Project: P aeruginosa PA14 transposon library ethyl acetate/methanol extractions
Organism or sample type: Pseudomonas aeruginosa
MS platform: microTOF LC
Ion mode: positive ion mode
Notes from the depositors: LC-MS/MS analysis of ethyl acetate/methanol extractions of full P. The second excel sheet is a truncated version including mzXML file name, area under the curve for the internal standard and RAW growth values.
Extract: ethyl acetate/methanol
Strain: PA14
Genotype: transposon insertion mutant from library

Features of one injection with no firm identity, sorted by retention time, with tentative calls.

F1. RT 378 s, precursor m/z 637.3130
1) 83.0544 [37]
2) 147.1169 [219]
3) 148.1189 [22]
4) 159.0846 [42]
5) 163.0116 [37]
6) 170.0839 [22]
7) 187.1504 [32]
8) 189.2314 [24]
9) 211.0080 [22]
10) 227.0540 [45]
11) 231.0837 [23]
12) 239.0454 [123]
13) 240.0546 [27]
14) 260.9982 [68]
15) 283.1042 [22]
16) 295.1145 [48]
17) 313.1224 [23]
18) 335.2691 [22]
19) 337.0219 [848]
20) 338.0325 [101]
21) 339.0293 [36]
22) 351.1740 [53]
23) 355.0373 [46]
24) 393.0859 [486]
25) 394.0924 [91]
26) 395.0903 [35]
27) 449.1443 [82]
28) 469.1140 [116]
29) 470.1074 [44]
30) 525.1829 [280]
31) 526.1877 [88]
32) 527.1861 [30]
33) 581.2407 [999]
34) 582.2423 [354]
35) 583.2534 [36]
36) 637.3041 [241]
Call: Best ion formula, uncertain: C33H51O8P2+. (p = 0.58).
Ranked candidates for C33H50O8P2 [M+H]+: CC(C)(C)c1ccc(OP2(=O)OCC3(CO2)COP(=O)(Oc2ccc(C(C)(C)C)cc2C(C)(C)C)OC3)c(C(C)(C)C)c1 (0.47) | none of these (0.53)
Annotated peaks: 147.1169 C11H15+ | 351.1740 C19H28O4P+ | 393.0859 C15H23O8P2+ | 449.1443 C19H31O8P2+ | 469.1140 C21H27O8P2+ | 525.1829 C25H35O8P2+ | 581.2407 C29H43O8P2+ loss of C4H8 | 637.3041 C33H51O8P2+ (precursor)

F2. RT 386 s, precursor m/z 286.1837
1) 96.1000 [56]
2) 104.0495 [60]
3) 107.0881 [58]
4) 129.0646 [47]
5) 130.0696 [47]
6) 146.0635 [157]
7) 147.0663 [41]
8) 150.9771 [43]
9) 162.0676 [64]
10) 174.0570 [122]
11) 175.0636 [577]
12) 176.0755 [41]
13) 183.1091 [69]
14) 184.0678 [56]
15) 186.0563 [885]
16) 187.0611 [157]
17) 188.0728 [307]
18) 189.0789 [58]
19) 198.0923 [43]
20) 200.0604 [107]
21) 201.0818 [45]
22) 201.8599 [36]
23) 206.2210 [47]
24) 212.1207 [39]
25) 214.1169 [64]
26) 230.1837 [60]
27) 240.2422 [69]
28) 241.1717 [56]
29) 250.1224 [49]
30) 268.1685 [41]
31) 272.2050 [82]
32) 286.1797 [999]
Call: Probably not a sample metabolite as such: calcium adduct ion, CaC14H30O3+. (p = 0.54)

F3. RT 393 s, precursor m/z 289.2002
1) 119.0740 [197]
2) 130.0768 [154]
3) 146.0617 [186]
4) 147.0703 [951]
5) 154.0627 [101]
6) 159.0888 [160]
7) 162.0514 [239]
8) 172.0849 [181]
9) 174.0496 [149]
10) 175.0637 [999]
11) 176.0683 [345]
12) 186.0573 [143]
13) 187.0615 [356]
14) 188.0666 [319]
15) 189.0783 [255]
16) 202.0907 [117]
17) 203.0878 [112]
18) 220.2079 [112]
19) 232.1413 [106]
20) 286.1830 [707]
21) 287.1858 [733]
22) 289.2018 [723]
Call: Best ion formula, uncertain: C18H26NO2+. The selected precursor is its M+1 isotope peak.

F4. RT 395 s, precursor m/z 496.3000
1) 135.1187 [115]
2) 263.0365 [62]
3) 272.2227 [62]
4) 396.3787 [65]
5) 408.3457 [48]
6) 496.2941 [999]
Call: Best ion formula, uncertain: C28H44NNaO3P+. Another ion of the same compound would help confirm this.

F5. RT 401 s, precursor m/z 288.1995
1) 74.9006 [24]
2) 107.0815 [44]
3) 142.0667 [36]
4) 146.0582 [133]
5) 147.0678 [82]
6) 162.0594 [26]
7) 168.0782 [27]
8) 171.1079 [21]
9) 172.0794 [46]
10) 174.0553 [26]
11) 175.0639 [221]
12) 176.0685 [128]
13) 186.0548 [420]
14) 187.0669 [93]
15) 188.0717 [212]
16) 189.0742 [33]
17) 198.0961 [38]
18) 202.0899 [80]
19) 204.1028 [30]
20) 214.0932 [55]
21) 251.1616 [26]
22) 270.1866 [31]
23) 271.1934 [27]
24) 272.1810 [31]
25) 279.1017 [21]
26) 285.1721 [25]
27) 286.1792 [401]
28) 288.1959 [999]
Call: Composition C18H26NO2+; not identified further.

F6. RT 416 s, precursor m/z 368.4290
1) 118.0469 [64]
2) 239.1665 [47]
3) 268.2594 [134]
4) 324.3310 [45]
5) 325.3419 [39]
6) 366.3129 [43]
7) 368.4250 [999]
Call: Best ion formula, uncertain: C25H54N+. This scan alone may not settle the call.

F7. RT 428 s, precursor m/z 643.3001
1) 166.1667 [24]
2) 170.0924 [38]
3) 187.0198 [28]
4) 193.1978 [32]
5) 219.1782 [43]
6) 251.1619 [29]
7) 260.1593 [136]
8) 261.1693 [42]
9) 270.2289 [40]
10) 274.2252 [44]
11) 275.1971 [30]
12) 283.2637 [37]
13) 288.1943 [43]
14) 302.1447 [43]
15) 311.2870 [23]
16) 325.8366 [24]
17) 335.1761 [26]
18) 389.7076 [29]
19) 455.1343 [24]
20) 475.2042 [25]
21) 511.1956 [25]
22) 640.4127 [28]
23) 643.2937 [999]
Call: Best ion formula, uncertain: C33H50NaO7P2+. Another ion of the same compound would help confirm this.

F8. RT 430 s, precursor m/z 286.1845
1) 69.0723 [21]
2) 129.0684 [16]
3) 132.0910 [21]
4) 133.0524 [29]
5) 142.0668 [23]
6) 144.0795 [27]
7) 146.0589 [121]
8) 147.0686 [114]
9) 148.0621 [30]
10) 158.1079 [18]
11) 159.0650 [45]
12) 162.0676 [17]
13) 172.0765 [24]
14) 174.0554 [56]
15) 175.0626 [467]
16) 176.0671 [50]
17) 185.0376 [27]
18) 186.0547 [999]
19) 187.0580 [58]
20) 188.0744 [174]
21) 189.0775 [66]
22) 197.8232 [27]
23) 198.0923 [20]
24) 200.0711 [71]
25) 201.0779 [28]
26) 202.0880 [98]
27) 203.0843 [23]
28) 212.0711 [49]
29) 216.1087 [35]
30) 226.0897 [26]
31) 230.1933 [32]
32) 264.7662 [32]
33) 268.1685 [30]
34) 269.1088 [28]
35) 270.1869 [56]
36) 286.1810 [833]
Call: Probably not a sample metabolite as such: calcium adduct ion, CaC15H29NNa+. (p = 0.79)

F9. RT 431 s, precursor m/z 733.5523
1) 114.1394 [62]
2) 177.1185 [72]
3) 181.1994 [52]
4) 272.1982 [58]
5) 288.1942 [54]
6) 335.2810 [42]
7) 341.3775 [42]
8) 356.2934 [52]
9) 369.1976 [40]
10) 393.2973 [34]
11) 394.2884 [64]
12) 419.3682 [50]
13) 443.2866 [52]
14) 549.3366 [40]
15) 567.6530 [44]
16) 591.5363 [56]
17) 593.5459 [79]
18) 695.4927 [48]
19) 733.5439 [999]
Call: Best ion formula, uncertain: C39H78N2O8P+. Another ion of the same compound would help confirm this. (p = 0.57).
Annotated peaks: 288.1942 C18H26NO2+ | 341.3775 C23H49O+ | 356.2934 C24H38NO+ | 443.2866 C19H44N2O7P+ | 733.5439 C39H78N2O8P+ (precursor)

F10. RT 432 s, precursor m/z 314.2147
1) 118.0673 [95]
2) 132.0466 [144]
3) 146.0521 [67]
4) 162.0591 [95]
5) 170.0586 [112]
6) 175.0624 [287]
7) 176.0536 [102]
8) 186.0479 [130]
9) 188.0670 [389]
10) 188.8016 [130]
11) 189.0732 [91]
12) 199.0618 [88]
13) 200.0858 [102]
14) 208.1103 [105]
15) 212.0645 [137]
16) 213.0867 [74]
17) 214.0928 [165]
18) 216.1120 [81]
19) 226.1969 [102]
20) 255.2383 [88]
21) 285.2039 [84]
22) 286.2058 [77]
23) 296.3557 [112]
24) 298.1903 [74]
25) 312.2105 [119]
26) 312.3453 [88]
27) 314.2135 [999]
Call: Composition C20H28NO2+; not identified further. This scan alone may not settle the call. Some main peaks are unassigned, so the spectrum may be mixed.

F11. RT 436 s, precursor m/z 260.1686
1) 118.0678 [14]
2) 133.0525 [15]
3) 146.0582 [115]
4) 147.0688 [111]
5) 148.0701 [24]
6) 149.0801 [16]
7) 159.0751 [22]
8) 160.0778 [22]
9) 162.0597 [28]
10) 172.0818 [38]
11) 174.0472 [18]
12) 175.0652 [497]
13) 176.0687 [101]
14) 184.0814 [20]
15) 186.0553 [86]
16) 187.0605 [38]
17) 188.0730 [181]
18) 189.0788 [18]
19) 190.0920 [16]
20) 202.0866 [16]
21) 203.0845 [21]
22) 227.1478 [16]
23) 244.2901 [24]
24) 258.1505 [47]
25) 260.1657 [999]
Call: C16H22NO2+; most likely C16H21NO2 as [M+H]+. No structure assigned.

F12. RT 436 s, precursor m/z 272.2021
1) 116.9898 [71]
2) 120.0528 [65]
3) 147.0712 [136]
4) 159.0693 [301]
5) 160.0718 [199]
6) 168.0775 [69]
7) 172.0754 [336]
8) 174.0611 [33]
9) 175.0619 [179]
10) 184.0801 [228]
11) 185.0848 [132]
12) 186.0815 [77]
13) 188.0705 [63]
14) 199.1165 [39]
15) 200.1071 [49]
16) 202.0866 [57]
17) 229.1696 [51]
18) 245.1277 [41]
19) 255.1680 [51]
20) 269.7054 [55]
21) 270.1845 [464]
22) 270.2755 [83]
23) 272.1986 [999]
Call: Best ion formula, uncertain: C18H26NO+. This scan alone may not settle the call.

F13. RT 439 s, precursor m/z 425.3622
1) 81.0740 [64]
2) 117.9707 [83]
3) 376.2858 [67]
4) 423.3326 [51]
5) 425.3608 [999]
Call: Best ion formula, uncertain: C26H49O4+.

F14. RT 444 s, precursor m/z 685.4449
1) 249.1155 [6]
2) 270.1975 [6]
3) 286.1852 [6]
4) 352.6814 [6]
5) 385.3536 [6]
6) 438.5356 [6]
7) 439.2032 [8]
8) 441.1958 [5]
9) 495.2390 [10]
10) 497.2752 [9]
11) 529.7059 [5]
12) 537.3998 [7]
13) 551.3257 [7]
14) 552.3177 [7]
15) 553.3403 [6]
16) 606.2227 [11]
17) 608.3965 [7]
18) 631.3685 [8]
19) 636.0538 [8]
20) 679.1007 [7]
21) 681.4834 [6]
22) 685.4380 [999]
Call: Best ion formula, uncertain: C42H63NaO4P+. Another ion of the same compound would help confirm this.

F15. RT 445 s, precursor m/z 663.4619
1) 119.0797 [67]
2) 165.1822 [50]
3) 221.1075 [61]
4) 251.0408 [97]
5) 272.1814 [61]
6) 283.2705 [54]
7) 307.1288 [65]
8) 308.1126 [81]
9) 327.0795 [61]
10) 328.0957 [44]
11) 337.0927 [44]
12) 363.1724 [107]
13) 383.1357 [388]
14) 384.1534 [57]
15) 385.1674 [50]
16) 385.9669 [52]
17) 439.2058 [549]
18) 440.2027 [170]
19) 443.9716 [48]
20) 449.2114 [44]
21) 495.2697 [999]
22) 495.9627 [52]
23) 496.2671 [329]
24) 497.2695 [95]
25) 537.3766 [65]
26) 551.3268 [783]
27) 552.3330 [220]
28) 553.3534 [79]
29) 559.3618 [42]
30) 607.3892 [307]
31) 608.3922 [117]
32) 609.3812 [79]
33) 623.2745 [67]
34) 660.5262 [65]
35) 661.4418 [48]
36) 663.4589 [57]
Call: Best ion formula, uncertain: C42H64O4P+. This scan alone may not settle the call. (p = 0.70).
Ranked candidates for C42H63O4P [M+H]+: Tris(2,4-di-tert-butylphenyl)phosphate, CC(C)(C)c1ccc(OP(=O)(Oc2ccc(C(C)(C)C)cc2C(C)(C)C)Oc2ccc(C(C)(C)C)cc2C(C)(C)C)c(C(C)(C)C)c1 (0.18) | none of these (0.82)
Annotated peaks: 439.2058 C26H32O4P+ | 495.2697 C30H40O4P+ | 551.3268 C34H48O4P+ | 607.3892 C38H56O4P+ loss of C4H8 | 663.4589 C42H64O4P+ (precursor)

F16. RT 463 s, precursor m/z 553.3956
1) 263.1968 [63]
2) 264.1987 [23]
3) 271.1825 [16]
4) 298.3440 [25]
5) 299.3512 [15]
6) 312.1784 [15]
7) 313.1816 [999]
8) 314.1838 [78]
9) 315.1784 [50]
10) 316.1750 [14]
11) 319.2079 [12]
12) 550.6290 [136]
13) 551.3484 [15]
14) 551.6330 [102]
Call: Best ion formula, uncertain: C30H58NaO5S+. (p = 0.71).
Ranked candidates for C30H58O5S [M+Na]+: Didodecyl 3,3'-sulphinylbispropionate, CCCCCCCCCCCCOC(=O)CC[S+]([O-])CCC(=O)OCCCCCCCCCCCC (0.37) | none of these (0.63)
Annotated peaks: 263.1968 C15H28NaO2+
